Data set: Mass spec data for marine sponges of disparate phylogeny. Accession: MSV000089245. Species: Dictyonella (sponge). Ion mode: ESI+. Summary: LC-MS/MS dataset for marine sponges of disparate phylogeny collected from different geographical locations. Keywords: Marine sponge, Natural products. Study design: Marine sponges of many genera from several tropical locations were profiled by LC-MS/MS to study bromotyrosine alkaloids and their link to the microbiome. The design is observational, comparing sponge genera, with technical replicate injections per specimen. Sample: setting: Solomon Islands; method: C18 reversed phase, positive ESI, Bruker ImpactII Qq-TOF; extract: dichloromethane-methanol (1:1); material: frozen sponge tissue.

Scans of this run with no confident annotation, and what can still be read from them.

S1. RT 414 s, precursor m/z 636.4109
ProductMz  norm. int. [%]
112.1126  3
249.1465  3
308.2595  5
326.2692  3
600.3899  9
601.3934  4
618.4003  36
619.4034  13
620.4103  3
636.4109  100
Likely formula C35H57NO9 ([M+H]+, ion C35H58NO9+).
Peak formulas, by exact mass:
112.1126 = C7H14N+
249.1465 = C15H21O3+
308.2595 = C19H34NO2+
326.2692 = C19H36NO3+
600.3899 = C35H54NO7+ loss of 2 H2O
618.4003 = C35H56NO8+ loss of H2O
636.4109 = C35H58NO9+ precursor

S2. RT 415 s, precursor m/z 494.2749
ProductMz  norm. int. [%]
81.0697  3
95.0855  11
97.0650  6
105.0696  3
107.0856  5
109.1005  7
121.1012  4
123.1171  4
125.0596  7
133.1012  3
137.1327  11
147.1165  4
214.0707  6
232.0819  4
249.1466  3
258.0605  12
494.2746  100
Tentative formulas, best first: C26H40NO8+, score 0.42. Low-mass fragments fit 147.1165 C11H15+, 133.1012 C10H13+, 123.1171 C9H15+, 121.1012 C9H13+, 107.0856 C8H11+, 105.0696 C8H9+, 95.0855 C7H11+, 81.0697 C6H9+.

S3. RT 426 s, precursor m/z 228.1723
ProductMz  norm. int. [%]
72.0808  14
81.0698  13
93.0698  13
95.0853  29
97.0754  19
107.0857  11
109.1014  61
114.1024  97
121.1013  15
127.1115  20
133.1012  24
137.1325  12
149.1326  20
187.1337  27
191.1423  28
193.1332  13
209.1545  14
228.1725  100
Low-mass fragments fit 149.1326 C11H17+, 133.1012 C10H13+, 121.1013 C9H13+, 109.1014 C8H13+, 107.0857 C8H11+, 95.0853 C7H11+, 93.0698 C7H9+, 81.0698 C6H9+, 72.0808 C4H10N+.

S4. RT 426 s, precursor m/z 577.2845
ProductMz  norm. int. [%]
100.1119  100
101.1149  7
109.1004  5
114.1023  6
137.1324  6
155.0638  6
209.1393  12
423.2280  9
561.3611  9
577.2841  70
Likely formula C32H40N4O4S ([M+H]+, ion C32H41N4O4S+).
Possible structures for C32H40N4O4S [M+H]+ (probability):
14% CC(C)C(C(=O)OC(Cc1ccccc1)C(=O)NC(Cc1ccccc1)C(=O)N1CCCC1c1nccs1)N(C)C (in silico)
86% none of these
Peak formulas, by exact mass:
100.1119 = C6H14N+
109.1004 = C8H13+
114.1023 = C5H12N3+
155.0638 = C7H11N2S+
209.1393 = C10H17N4O+
577.2841 = C32H41N4O4S+ precursor

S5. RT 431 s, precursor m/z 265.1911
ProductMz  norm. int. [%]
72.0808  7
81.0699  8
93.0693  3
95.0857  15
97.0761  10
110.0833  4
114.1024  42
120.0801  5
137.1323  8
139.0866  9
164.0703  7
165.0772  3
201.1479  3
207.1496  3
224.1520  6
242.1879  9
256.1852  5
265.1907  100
Ion formula C15H25N2O2+; adduct and structure open.
Peak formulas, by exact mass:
72.0808 = C4H10N+
81.0699 = C6H9+
93.0693 = C7H9+
95.0857 = C7H11+
97.0761 = C5H9N2+
120.0801 = C8H10N+
139.0866 = C7H11N2O+
164.0703 = C9H10NO2+
207.1496 = C12H19N2O+ loss of C3H6O
265.1907 = C15H25N2O2+ precursor

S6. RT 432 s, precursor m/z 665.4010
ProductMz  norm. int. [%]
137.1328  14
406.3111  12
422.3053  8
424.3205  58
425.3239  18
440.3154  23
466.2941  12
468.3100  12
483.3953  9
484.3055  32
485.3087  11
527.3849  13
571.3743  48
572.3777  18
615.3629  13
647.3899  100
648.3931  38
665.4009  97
Tentative formulas, best first: C35H57N2O10+, score 0.42. Precursor loses H2O to 647.3899.

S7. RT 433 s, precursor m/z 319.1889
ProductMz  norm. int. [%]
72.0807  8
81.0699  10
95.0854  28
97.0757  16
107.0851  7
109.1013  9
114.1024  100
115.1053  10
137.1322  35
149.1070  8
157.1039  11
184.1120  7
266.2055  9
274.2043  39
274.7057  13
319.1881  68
Low-mass fragments fit 109.1013 C8H13+, 107.0851 C8H11+, 97.0757 C5H9N2+, 95.0854 C7H11+, 81.0699 C6H9+, 72.0807 C4H10N+.

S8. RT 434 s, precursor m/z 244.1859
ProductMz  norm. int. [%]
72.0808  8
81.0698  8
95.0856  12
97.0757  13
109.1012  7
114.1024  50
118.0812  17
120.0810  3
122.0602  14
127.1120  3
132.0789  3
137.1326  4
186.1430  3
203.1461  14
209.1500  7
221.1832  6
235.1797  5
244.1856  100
Precursor loses H2O + NH3 to 209.1500. Low-mass fragments fit 109.1012 C8H13+, 97.0757 C5H9N2+, 95.0856 C7H11+, 81.0698 C6H9+, 72.0808 C4H10N+.

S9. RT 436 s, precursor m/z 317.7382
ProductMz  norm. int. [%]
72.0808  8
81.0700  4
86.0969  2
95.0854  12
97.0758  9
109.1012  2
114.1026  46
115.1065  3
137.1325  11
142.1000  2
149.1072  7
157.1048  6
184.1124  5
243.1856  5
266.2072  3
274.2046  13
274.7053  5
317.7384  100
Low-mass fragments fit 109.1012 C8H13+, 97.0758 C5H9N2+, 95.0854 C7H11+, 81.0700 C6H9+, 72.0808 C4H10N+.

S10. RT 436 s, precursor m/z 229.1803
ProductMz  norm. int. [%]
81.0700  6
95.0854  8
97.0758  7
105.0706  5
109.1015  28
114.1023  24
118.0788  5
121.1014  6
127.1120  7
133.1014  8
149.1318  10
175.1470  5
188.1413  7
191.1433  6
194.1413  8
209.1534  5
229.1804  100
Likely formula C13H24O3 ([M+H]+, ion C13H25O3+).
Peak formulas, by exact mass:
81.0700 = C6H9+
95.0854 = C7H11+
105.0706 = C8H9+
109.1015 = C8H13+
121.1014 = C9H13+
127.1120 = C8H15O+
133.1014 = C10H13+ loss of C3H12O3
149.1318 = C11H17+ loss of C2H8O3
175.1470 = C13H19+ loss of 3 H2O
229.1804 = C13H25O3+ precursor

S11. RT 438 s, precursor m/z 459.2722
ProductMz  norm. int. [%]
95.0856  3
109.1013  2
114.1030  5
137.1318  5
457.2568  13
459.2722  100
Tentative composition C27H39O6+. Another ion of the same compound would help confirm this.
Peak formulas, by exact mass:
95.0856 = C7H11+
109.1013 = C8H13+
459.2722 = C27H39O6+ precursor

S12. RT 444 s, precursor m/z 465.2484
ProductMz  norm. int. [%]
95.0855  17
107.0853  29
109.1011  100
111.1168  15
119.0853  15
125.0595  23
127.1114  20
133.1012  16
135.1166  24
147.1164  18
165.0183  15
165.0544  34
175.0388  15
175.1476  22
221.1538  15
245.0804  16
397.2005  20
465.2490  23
Tentative composition C25H37O8+.
Peak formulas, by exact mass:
95.0855 = C7H11+
107.0853 = C8H11+
109.1011 = C8H13+
111.1168 = C8H15+
119.0853 = C9H11+
125.0595 = C7H9O2+
127.1114 = C8H15O+
133.1012 = C10H13+
135.1166 = C10H15+
147.1164 = C11H15+
165.0183 = C8H5O4+
165.0544 = C9H9O3+
175.0388 = C10H7O3+
175.1476 = C13H19+
221.1538 = C14H21O2+
245.0804 = C14H13O4+
397.2005 = C24H29O5+ loss of CH8O3
465.2490 = C25H37O8+ precursor

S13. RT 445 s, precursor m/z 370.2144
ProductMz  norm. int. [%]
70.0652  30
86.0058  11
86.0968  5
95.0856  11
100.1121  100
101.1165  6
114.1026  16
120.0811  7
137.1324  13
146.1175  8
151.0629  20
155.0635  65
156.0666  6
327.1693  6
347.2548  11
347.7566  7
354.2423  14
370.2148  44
Tentative formulas, best first: C18H32N3O3S+, score 0.10. Low-mass fragments fit 120.0811 C8H10N+, 100.1121 C6H14N+, 95.0856 C7H11+, 86.0968 C5H12N+, 70.0652 C4H8N+.

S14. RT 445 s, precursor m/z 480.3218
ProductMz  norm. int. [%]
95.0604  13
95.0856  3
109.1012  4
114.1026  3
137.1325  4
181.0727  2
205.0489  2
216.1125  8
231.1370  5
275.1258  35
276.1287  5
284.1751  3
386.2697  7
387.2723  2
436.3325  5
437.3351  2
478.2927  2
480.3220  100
Tentative composition C29H42N3O3+.
Peak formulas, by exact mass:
95.0604 = C5H7N2+
95.0856 = C7H11+
109.1012 = C8H13+
114.1026 = C5H12N3+
216.1125 = C12H14N3O+
231.1370 = C15H19O2+
284.1751 = C17H22N3O+
386.2697 = C24H36NO3+ loss of C5H6N2
436.3325 = C28H42N3O+ loss of CO2
480.3220 = C29H42N3O3+ precursor

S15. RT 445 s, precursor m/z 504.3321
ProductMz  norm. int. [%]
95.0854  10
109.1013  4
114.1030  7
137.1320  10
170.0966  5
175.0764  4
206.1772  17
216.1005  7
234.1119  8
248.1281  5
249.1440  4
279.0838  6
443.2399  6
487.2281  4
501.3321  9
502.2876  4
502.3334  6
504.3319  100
Low-mass fragments fit 170.0966 C12H12N+, 109.1013 C8H13+, 95.0854 C7H11+.

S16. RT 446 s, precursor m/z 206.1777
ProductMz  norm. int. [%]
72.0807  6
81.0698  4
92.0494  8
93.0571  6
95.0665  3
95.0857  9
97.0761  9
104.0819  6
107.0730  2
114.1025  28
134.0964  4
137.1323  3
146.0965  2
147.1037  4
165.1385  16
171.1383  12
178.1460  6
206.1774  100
Precursor loses C2H4 to 178.1460, C3H9N to 147.1037. Low-mass fragments fit 165.1385 C10H17N2+, 134.0964 C9H12N+.

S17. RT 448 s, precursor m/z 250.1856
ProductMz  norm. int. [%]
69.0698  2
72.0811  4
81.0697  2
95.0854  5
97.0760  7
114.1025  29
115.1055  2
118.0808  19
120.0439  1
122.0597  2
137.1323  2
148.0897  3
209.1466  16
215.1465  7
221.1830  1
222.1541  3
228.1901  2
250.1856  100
Precursor loses C2H4 to 222.1541. Low-mass fragments fit 72.0811 C4H10N+.

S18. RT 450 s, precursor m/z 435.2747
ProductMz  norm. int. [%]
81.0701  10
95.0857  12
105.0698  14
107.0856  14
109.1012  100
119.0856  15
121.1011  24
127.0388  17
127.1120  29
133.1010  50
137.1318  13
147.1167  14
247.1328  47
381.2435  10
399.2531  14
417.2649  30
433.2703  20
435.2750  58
Likely formula C25H38O6 ([M+H]+, ion C25H39O6+).
Peak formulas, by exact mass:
81.0701 = C6H9+
95.0857 = C7H11+
105.0698 = C8H9+
107.0856 = C8H11+
109.1012 = C8H13+
119.0856 = C9H11+
121.1011 = C9H13+
127.0388 = C6H7O3+
127.1120 = C8H15O+
133.1010 = C10H13+
147.1167 = C11H15+
247.1328 = C15H19O3+
381.2435 = C25H33O3+ loss of 3 H2O
399.2531 = C25H35O4+ loss of 2 H2O
417.2649 = C25H37O5+ loss of H2O

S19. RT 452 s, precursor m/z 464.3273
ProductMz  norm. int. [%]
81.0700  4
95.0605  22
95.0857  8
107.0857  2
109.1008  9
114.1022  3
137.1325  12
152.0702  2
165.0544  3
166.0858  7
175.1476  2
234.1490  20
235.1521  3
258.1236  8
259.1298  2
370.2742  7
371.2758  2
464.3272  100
Tentative formulas, best first: C29H42N3O2+, score 0.22. Low-mass fragments fit 109.1008 C8H13+, 107.0857 C8H11+, 95.0857 C7H11+, 95.0605 C5H7N2+, 81.0700 C6H9+.

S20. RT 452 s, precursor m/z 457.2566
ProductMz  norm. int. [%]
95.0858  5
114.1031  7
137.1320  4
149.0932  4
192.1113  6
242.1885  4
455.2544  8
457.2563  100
Tentative composition C27H37O6+. Another ion of the same compound would help confirm this.
Peak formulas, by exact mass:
95.0858 = C7H11+

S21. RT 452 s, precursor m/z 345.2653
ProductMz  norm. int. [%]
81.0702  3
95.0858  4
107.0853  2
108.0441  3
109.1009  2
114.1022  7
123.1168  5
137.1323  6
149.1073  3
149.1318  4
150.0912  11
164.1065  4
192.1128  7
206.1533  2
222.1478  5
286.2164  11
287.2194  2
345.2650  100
Tentative composition C20H33N4O+.
Peak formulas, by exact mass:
81.0702 = C6H9+
95.0858 = C7H11+
107.0853 = C8H11+
108.0441 = C6H6NO+
109.1009 = C8H13+
114.1022 = C5H12N3+
123.1168 = C9H15+
149.1073 = C9H13N2+
149.1318 = C11H17+
150.0912 = C9H12NO+
164.1065 = C10H14NO+
192.1128 = C10H14N3O+
206.1533 = C13H20NO+
286.2164 = C19H28NO+ loss of CH5N3
345.2650 = C20H33N4O+ precursor

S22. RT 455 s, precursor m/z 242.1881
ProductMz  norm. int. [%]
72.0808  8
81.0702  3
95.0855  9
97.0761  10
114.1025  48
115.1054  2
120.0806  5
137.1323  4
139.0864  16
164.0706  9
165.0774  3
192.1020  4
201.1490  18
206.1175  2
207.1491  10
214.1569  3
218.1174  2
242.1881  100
Low-mass fragments fit 120.0806 C8H10N+, 97.0761 C5H9N2+, 95.0855 C7H11+, 81.0702 C6H9+, 72.0808 C4H10N+.

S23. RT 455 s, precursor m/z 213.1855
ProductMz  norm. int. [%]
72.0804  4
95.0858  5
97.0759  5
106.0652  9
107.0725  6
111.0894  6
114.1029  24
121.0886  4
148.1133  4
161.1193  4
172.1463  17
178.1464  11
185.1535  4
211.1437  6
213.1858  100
Tentative composition C13H25O2+.

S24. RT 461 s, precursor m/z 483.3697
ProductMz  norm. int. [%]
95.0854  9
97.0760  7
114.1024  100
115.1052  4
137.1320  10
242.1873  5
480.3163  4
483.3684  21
Tentative formulas, best first: C29H47N4O2+, score 0.09. Low-mass fragments fit 97.0760 C5H9N2+, 95.0854 C7H11+.

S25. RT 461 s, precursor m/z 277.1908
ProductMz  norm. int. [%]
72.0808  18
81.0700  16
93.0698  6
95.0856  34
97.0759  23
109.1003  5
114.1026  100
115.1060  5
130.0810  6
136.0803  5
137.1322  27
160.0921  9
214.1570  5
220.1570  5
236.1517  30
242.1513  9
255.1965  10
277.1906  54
Tentative formulas, best first: C16H25N2O2+, score 0.30. Low-mass fragments fit 97.0759 C5H9N2+, 95.0856 C7H11+, 93.0698 C7H9+, 81.0700 C6H9+, 72.0808 C4H10N+.
